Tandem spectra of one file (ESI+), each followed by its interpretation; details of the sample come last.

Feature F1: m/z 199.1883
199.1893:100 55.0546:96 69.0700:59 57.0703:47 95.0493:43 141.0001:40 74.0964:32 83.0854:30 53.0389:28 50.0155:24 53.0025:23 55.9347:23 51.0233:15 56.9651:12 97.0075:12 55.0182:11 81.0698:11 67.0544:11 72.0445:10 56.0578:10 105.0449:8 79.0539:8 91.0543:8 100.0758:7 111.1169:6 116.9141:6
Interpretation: C12H24NO+; most likely C12H23NO as [M+H]+. No structure assigned. The selected precursor is its M+1 isotope peak. It comes off at 662 s.

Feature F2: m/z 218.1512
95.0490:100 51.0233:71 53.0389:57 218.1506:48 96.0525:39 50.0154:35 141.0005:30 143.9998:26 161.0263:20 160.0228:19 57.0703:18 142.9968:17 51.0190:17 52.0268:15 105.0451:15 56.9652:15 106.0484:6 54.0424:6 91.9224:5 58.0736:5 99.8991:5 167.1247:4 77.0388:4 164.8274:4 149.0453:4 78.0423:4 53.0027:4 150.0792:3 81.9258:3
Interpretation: C12H21NNaO+; most likely C12H21NO as [M+Na]+. No structure assigned. Another ion of the same compound would help confirm this. It comes off at 667 s.
Annotated peaks: 218.1506 C12H21NNaO+ precursor; 95.0490 C6H7O+ (loss of C6H14NNa); 77.0388 C6H5+ (loss of C6H16NNaO); 57.0703 C4H9+ (loss of C8H12NNaO); 53.0389 C4H5+ (loss of C8H16NNaO); 51.0233 C4H3+ (loss of C8H18NNaO); 50.0154 C4H2+•

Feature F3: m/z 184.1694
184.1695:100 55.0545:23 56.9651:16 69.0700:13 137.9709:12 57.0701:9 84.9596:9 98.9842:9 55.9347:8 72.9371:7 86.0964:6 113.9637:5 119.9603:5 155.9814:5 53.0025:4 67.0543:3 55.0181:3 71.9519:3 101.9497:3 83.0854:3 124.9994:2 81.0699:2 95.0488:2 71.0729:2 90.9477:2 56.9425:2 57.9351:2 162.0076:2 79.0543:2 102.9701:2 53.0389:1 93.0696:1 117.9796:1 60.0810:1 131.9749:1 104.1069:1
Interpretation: C11H22NO+; most likely C11H21NO as [M+H]+. No structure assigned. It comes off at 665 s.

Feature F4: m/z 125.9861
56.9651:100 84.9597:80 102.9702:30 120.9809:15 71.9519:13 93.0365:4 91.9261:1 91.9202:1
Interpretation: Reads as inorganic or metal-containing ion. It comes off at 662 s.

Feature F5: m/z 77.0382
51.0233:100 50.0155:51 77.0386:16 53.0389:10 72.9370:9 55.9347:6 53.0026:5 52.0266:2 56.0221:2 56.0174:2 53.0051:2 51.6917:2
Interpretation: Best ion formula, uncertain: C6H5+. It comes off at 666 s.
Annotated peaks: 77.0386 C6H5+ precursor; 51.0233 C4H3+ (loss of C2H2); 50.0155 C4H2+•

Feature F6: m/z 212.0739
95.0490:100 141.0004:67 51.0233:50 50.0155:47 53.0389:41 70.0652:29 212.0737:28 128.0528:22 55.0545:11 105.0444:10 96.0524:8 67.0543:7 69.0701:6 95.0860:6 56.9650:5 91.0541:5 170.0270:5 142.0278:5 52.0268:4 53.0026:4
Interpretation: Best ion formula, uncertain: C10H14NO2S+. It comes off at 664 s.
Chance of each structure for C10H13NO2S [M+H]+: 1-(benzenesulfonyl)pyrrolidine, O=S(=O)(c1ccccc1)N1CCCC1 (44%); none of these (56%)
Annotated peaks: 212.0737 C10H14NO2S+ precursor; 170.0270 C7H8NO2S+ (loss of C3H6); 141.0004 C6H5O2S+ (loss of C4H9N); 128.0528 C6H10NS+ (loss of C4H4O2); 95.0860 C7H11+ (loss of C3H3NO2S); 95.0490 C6H7O+ (loss of C4H7NOS); 91.0541 C7H7+ (loss of C3H7NO2S); 70.0652 C4H8N+ (loss of C6H6O2S); 69.0701 C5H9+ (loss of C5H5NO2S); 67.0543 C5H7+ (loss of C5H7NO2S); 55.0545 C4H7+ (loss of C6H7NO2S); 53.0389 C4H5+ (loss of C6H9NO2S); 53.0026 C3HO+ (loss of C7H13NOS); 51.0233 C4H3+ (loss of C6H11NO2S); 50.0155 C4H2+•

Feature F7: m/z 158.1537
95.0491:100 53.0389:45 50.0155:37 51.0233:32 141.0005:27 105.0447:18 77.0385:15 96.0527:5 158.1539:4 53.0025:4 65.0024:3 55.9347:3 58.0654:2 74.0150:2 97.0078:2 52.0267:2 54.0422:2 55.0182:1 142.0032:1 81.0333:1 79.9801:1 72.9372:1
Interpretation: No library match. No confident formula. It comes off at 665 s.

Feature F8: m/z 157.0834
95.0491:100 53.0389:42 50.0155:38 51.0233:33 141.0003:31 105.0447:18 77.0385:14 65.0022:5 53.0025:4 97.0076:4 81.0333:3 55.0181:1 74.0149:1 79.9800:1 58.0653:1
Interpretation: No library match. Candidate ion formulas, none certain: C6H14NaO3+ (74% of fragment height). It comes off at 664 s.

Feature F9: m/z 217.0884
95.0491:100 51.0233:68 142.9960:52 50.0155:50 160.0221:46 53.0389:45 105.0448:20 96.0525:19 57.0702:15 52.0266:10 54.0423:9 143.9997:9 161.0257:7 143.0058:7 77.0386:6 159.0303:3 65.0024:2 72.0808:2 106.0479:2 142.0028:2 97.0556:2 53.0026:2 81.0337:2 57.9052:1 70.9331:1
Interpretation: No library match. No confident formula. Low-mass fragments fit 95.0491 C6H7O+, 57.0702 C4H9+, 53.0389 C4H5+, 51.0233 C4H3+. It comes off at 668 s.

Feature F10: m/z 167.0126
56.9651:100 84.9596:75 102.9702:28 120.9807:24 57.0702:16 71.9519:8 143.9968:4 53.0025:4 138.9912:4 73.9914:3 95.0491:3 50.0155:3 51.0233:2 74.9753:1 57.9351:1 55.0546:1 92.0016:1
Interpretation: Reads as inorganic or metal-containing ion. It comes off at 667 s.

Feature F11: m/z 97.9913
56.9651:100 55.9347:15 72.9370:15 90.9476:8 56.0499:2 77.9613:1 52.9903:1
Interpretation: Reads as inorganic or metal-containing ion. It comes off at 665 s.

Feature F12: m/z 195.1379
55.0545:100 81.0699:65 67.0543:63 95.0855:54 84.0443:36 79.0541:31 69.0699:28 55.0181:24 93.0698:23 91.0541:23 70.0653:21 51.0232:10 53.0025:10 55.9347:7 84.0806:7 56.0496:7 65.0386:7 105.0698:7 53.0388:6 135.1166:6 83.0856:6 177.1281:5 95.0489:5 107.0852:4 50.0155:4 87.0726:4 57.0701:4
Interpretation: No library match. No confident formula. Low-mass fragments fit 135.1166 C10H15+, 105.0698 C8H9+, 95.0855 C7H11+, 95.0489 C6H7O+, 93.0698 C7H9+, 91.0541 C7H7+, 83.0856 C6H11+, 81.0699 C6H9+, 79.0541 C6H7+, 69.0699 C5H9+, 67.0543 C5H7+, 65.0386 C5H5+, 55.0545 C4H7+, 55.0181 C3H3O+, 53.0388 C4H5+, 51.0232 C4H3+. Often a marker: 91.0541 (benzyl or tropylium); isomers are possible. It comes off at 666 s.

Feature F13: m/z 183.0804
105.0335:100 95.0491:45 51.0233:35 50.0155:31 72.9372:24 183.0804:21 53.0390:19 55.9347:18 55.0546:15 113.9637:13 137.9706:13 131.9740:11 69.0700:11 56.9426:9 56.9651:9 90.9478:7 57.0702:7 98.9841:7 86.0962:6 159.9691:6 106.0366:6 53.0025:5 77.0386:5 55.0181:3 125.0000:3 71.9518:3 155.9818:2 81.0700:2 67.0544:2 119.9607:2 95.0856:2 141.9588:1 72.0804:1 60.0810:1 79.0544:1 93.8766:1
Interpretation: [M+H]+ of C13H10O; best candidate, uncertain: Benzophenone, O=C(c1ccccc1)c1ccccc1. It comes off at 667 s.
Chance of each structure for C13H10O [M+H]+: Benzophenone, O=C(c1ccccc1)c1ccccc1 (65%); none of these (35%)
Annotated peaks: 183.0804 C13H11O+ precursor; 105.0335 C7H5O+ (loss of C6H6); 95.0491 C6H7O+ (loss of C7H4); 77.0386 C6H5+ (loss of C7H6O); 53.0390 C4H5+ (loss of C9H6O); 53.0025 C3HO+ (loss of C10H10); 51.0233 C4H3+ (loss of C9H8O); 50.0155 C4H2+•

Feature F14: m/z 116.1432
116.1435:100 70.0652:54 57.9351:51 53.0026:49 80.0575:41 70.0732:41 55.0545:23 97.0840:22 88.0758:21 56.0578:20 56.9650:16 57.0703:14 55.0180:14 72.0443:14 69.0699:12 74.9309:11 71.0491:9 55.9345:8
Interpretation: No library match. No confident formula. Neutral losses: C3H9N to 57.0703. Low-mass fragments fit 57.0703 C4H9+. It comes off at 668 s.

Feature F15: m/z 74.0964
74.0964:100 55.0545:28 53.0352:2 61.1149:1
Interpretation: Best ion formula, uncertain: C4H12N+. This scan alone may not settle the call. It comes off at 663 s.

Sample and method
Organism or sample type: Homo sapiens
Acquired on: Q Exactive
Material: plasma
Clinical group: first episode psychosis
Data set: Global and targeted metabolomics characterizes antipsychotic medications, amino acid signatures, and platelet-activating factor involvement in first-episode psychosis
